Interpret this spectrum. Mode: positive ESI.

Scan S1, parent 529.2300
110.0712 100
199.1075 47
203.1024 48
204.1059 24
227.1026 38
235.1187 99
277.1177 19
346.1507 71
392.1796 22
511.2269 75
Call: Fragments with one fitting formula: 110.0712 C5H8N3+. No confident formula. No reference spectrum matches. Elutes at 97 s.

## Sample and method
Organism or sample type: Pseudomonas
Mass spectrometer: Q Exactive
Preparation in this study: Crude Pseudomonas extract fractionated by SPE (20-100%) and numbered chromatographic fractions; LC-MS/MS on a Q Exactive.
Dataset: Fractions Pseudomonas
